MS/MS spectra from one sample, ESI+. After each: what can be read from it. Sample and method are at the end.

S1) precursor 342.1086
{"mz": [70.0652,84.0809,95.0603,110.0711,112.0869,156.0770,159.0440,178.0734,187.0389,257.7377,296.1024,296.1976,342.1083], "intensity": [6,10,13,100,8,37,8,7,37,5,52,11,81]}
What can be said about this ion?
Losses from the precursor: CH2O2 to 296.1024. Candidate ion formulas, none certain: C17H16N3O5+, score 0.84. Top candidate: [M+H]+ of C17H15N3O5. If C17H16N3O5+: fragment formulas: 296.1024 C16H14N3O3+, 187.0389 C11H7O3+, 159.0440 C10H7O2+, 156.0770 C6H10N3O2+, 112.0869 C5H10N3+, 110.0711 C5H8N3+, 95.0603 C5H7N2+, 84.0809 C5H10N+, 70.0652 C4H8N+. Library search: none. Observed at 87 s.

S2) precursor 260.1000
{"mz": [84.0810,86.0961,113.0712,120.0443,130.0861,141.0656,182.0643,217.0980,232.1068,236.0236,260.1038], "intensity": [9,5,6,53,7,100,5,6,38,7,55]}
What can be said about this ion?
Ion formula probably C13H14N3O3+. Estimated probability 0.61. Observed at 90 s.
Peak formulas, by exact mass: m/z 84.0810 C5H10N+ | m/z 113.0712 C5H9N2O+ | m/z 120.0443 C7H6NO+ | m/z 141.0656 C6H9N2O2+ | m/z 217.0980 C12H13N2O2+ loss of HNCO | m/z 260.1038 precursor

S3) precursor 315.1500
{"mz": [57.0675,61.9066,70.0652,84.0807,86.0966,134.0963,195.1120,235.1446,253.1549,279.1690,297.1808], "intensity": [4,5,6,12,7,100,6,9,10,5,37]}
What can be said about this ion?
Low-mass fragments fit 134.0963 C9H12N+, 86.0966 C5H12N+, 84.0807 C5H10N+, 70.0652 C4H8N+. No confident formula. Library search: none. Observed at 92 s.

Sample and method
Sample origin: Mus musculus
Acquired on: Q Exactive
Extract: methanol-water (1:1)
Sleep: sleep deprivation
Material: stool
Time: surgery
Method: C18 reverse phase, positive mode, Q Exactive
Latitude and longitude as deposited: 42.06 N, 87.67 W
Strain: C57BL/6N
Treatment: MV
Project: ONR Primary - Stool
Tags: sleep, GNPS, ONR, Stool, Metabolomics
Repository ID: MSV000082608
